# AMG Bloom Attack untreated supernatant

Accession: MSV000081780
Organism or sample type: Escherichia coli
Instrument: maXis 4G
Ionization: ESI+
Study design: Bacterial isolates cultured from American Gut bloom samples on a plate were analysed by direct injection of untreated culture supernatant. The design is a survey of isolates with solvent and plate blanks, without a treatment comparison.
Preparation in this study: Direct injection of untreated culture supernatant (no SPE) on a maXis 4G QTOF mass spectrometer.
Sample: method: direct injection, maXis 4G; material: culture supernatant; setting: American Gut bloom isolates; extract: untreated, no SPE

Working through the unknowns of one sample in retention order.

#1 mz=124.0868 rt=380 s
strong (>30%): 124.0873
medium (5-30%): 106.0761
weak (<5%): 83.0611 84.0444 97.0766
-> Ion formula probably C6H10N3+.

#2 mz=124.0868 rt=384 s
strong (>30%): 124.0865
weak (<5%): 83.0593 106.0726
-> Ion formula probably C6H10N3+. A better scan would help confirm this.

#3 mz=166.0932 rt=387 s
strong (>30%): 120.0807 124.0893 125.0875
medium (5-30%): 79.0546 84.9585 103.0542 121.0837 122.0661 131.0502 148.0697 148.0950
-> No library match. No confident formula.

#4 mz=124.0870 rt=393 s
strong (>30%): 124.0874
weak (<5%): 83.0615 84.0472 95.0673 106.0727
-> Ion formula probably C6H10N3+.

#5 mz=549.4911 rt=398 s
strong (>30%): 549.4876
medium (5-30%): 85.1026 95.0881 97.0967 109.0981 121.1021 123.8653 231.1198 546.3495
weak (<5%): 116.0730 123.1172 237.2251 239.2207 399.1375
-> Ion formula probably C35H65O4+. A better scan would help confirm this.

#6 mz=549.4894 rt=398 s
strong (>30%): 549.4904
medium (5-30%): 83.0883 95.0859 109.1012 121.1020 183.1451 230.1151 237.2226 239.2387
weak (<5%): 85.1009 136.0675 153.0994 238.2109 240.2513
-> Ion formula probably C35H65O4+.

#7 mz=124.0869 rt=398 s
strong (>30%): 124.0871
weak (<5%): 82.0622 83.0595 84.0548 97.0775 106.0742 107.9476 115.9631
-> Ion formula probably C6H10N3+.

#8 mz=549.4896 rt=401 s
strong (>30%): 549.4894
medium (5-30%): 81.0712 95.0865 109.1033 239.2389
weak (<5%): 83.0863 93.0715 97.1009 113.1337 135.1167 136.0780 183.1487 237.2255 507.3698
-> Ion formula probably C35H65O4+.

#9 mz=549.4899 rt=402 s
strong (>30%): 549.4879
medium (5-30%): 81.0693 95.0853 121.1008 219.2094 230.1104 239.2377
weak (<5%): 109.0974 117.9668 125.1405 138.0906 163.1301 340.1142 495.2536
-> Ion formula probably C35H65O4+.

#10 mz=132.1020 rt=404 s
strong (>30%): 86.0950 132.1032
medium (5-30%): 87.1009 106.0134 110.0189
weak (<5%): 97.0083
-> The ion is C6H14NO2+. A better scan would help confirm this.

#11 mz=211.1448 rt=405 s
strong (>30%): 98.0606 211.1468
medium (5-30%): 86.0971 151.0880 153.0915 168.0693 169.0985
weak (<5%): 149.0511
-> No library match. Tentative formulas, best first: C11H19N2O2+, score 0.33. Neutral losses: C3H6 to 169.0985. Low-mass fragments fit 98.0606 C5H8NO+, 86.0971 C5H12N+.

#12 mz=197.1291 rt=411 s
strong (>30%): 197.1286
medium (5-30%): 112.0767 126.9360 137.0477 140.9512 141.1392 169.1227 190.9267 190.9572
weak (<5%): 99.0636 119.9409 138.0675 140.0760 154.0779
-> Ion formula probably C10H17N2O2+.

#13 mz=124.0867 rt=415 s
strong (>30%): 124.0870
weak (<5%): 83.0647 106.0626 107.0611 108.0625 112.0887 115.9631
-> The ion is C6H10N3+. A better scan would help confirm this.

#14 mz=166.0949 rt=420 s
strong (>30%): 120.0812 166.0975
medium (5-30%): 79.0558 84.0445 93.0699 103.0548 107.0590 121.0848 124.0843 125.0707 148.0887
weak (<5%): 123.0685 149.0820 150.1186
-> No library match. No confident formula. Neutral losses: C2H2O to 124.0843. Low-mass fragments fit 84.0445 C4H6NO+.

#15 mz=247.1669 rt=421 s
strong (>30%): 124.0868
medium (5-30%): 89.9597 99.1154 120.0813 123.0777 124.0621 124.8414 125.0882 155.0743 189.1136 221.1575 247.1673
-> The ion is C12H19N6+. A better scan would help confirm this.
Peaks: m/z 247.1673 C12H19N6+ precursor; m/z 189.1136 C10H13N4+; m/z 124.0868 C6H10N3+; m/z 120.0813 C8H10N+

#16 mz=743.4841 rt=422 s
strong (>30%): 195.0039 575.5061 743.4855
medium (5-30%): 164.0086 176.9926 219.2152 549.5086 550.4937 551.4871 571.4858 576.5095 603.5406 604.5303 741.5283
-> C38H73NaO10P+; most likely C38H73O10P as [M+Na]+. No structure assigned. Likely class: Glycerophospholipids. A better scan would help confirm this.
Peaks: m/z 743.4855 C38H73NaO10P+ precursor; m/z 575.5061 C37H67O4+; m/z 195.0039 C3H9NaO6P+; m/z 176.9926 C3H7NaO5P+

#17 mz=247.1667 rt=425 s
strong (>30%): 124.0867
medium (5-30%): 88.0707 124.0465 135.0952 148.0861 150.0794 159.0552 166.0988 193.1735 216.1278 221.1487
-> The ion is C12H19N6+. A better scan would help confirm this.
Peaks: m/z 148.0861 C8H10N3+; m/z 124.0867 C6H10N3+

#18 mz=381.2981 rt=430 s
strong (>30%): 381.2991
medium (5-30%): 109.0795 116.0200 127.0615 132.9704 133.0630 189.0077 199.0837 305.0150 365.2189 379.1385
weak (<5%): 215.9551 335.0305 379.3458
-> The ion is C21H42NaO4+. This ion alone may not settle the call.

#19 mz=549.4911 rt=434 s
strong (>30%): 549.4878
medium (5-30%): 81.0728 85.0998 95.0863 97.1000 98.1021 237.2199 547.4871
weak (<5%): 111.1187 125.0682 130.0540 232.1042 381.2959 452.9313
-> Ion formula probably C35H65O4+. A better scan would help confirm this.

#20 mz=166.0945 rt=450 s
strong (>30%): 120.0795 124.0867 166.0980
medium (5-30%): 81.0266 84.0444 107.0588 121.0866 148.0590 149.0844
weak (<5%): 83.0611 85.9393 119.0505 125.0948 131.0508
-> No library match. No confident formula. Low-mass fragments fit 124.0867 C6H10N3+, 121.0866 C5H13O3+, 84.0444 C4H6NO+.

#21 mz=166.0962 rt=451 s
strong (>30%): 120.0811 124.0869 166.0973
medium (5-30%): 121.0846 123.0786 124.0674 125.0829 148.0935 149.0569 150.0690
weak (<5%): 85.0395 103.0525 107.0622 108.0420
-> C8H12N3O+; most likely C8H11N3O as [M+H]+. No structure assigned.
Ranked candidates for C8H11N3O [M+H]+: N-(2,4-diaminophenyl)acetamide, CC(=O)Nc1ccc(N)cc1N: 5%; CC(=O)Nc1nc(N)ccc1C (in silico): 3%; CC(=O)Nc1ccc(C)c(N)n1 (in silico): 3%; CC(=O)Nc1cc(C)cc(N)n1 (in silico): 3%; none of these: 86%
Peaks: m/z 166.0973 C8H12N3O+ precursor; m/z 124.0869 C6H10N3+; m/z 85.0395 C3H5N2O+

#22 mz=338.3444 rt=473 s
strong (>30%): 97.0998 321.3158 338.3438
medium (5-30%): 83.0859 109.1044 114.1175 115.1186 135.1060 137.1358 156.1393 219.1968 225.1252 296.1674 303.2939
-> The ion is C22H44NO+. A better scan would help confirm this.

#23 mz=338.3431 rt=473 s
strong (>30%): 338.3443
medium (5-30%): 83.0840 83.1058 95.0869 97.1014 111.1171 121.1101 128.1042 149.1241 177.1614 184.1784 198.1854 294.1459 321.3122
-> The ion is C22H44NO+.

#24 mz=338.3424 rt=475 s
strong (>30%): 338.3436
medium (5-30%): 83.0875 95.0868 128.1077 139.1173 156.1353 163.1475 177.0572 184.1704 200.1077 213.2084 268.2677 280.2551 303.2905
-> Ion formula probably C22H44NO+.

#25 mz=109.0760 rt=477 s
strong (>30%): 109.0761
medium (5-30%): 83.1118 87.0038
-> Ion formula probably C6H9N2+. A better scan would help confirm this.

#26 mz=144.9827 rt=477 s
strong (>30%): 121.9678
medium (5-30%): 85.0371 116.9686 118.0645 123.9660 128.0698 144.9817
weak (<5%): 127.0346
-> Likely inorganic or metal-containing ion.

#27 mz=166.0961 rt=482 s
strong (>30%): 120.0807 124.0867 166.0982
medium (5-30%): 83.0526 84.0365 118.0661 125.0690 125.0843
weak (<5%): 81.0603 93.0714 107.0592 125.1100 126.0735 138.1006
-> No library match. No confident formula. Low-mass fragments fit 124.0867 C6H10N3+, 120.0807 C8H10N+.

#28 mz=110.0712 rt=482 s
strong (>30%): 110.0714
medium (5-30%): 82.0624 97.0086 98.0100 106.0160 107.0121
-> C5H8N3+; most likely C5H7N3 as [M+H]+. No structure assigned.

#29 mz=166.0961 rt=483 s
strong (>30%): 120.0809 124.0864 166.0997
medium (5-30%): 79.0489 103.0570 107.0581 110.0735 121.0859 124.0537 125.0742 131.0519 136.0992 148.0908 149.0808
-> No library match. No confident formula. Neutral losses: C2H2O to 124.0864. Low-mass fragments fit 124.0864 C6H10N3+, 120.0809 C8H10N+.
